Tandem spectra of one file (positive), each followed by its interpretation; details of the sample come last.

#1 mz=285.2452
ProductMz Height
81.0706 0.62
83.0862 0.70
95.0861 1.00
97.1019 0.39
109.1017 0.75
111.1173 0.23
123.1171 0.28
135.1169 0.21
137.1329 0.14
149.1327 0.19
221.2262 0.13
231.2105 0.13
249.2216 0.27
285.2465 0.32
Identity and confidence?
Small ions: 83.0862 C6H11+, 81.0706 C6H9+. No confident formula. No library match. It comes off at 9.5 min.

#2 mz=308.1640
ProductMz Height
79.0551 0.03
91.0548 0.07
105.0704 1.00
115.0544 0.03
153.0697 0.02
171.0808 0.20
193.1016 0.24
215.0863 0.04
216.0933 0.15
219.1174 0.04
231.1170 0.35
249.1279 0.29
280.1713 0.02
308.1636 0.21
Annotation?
Tentative composition C20H22NO2+. Estimated probability 0.67. It comes off at 8.2 min.
Annotated peaks: 308.1636 C20H22NO2+ (precursor) | 249.1279 C18H17O+ | 231.1170 C18H15+ | 216.0933 C17H12+• | 193.1016 C15H13+ | 171.0808 C12H11O+ | 105.0704 C8H9+ | 91.0548 C7H7+

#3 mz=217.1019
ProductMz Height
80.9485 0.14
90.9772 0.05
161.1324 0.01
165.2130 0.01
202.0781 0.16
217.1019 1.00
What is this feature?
Tentative composition C17H13+. It comes off at 9.0 min.

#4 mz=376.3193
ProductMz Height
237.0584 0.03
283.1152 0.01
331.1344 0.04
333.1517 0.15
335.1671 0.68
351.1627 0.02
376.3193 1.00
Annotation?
The ion is C22H43NNaO2+. This ion alone may not settle the call. It comes off at 10.3 min.

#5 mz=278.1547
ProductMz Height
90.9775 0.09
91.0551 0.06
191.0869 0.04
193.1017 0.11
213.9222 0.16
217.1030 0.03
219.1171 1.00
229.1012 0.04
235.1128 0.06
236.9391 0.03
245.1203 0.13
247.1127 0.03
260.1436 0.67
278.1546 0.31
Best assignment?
Likely formula C19H19NO ([M+H]+, ion C19H20NO+). Estimated probability 0.82. It comes off at 5.7 min.
Annotated peaks: 278.1546 C19H20NO+ (precursor) | 260.1436 C19H18N+ | 245.1203 C18H15N+• | 235.1128 C17H15O+ | 219.1171 C17H15+ | 193.1017 C15H13+ | 191.0869 C15H11+ | 91.0551 C7H7+

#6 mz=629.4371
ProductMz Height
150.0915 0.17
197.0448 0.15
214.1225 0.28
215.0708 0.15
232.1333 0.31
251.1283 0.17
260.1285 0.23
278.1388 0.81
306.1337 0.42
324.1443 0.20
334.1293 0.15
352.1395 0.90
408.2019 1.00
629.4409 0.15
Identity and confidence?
Tentative composition C36H62NaO7+. This scan alone may not settle the call. Some main peaks are unassigned, so the spectrum may be mixed. It comes off at 10.3 min.

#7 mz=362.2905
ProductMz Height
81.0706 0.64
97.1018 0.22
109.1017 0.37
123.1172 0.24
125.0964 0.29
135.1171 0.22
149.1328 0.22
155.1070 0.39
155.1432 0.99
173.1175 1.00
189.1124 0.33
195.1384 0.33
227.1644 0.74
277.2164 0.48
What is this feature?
A weak lead: FA 19:1;O3, C19H36O5, [M+NH4]+. Estimated probability 0.69. It comes off at 7.3 min.
Annotated peaks: 277.2164 C18H29O2+ | 195.1384 C12H19O2+ | 189.1124 C9H17O4+ | 173.1175 C9H17O3+ | 155.1432 C10H19O+ | 155.1070 C9H15O2+ | 149.1328 C11H17+ | 135.1171 C10H15+ | 125.0964 C8H13O+ | 123.1172 C9H15+ | 109.1017 C8H13+ | 97.1018 C7H13+ | 81.0706 C6H9+

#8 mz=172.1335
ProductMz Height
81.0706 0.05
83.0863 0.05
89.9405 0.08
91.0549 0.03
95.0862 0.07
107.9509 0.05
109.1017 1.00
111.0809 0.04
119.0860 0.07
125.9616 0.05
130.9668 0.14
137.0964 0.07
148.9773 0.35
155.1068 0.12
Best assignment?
Likely formula C9H14O2 ([M+NH4]+, ion C9H18NO2+). Estimated probability 0.80. It comes off at 4.9 min.
Annotated peaks: 155.1068 C9H15O2+ | 137.0964 C9H13O+ | 119.0860 C9H11+ | 111.0809 C7H11O+ | 109.1017 C8H13+ | 95.0862 C7H11+ | 83.0863 C6H11+ | 81.0706 C6H9+

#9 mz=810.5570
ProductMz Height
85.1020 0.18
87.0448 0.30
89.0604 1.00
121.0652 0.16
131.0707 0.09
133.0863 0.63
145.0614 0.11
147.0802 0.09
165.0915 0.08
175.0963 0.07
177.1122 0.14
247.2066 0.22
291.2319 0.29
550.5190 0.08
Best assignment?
[M+NH4]+ of C41H76O14; a weak lead is CCCCCCCCCc1ccc(OCCOCCOCCOCCOCCOCCOCCOCCOCCOCCOCCOCCOCCO)cc1 or something close to it. Estimated probability 0.52. It comes off at 9.6 min.
Chance of each structure for C41H76O14 [M+NH4]+: CCCCCCCCCc1ccc(OCCOCCOCCOCCOCCOCCOCCOCCOCCOCCOCCOCCOCCO)cc1, p=0.23 | CCCCCCC(C)(C)c1ccc(OCCOCCOCCOCCOCCOCCOCCOCCOCCOCCOCCOCCOCCO)cc1, p=0.05 | CCC(C)CCC(CC)c1ccc(OCCOCCOCCOCCOCCOCCOCCOCCOCCOCCOCCOCCOCCO)cc1, p=0.05 | CCCCCC(C)(CC)c1ccc(OCCOCCOCCOCCOCCOCCOCCOCCOCCOCCOCCOCCOCCO)cc1, p=0.03 | something else, p=0.64
Annotated peaks: 550.5190 C35H68NO3+ | 291.2319 C19H31O2+ | 247.2066 C17H27O+ | 177.1122 C8H17O4+ | 175.0963 C8H15O4+ | 165.0915 C10H13O2+ | 147.0802 C10H11O+ | 133.0863 C6H13O3+ | 131.0707 C6H11O3+ | 121.0652 C8H9O+ | 89.0604 C4H9O2+ | 87.0448 C4H7O2+ | 85.1020 C6H13+

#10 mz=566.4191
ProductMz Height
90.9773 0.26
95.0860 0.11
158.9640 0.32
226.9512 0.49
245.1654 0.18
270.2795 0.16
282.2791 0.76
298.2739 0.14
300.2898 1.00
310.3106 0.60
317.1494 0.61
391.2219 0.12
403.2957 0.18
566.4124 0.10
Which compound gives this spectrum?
Small ions: 95.0860 C7H11+. No confident formula. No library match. It comes off at 10.1 min.

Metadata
Species: Mus musculus
Acquired on: Q Exactive
Study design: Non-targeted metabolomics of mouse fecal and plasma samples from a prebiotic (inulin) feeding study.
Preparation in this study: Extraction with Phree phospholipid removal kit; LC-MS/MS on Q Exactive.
Sample: material: plasma; treatment: inulin prebiotic; extract: Phree phospholipid removal kit
Dataset: Plasma and Fecal Samples
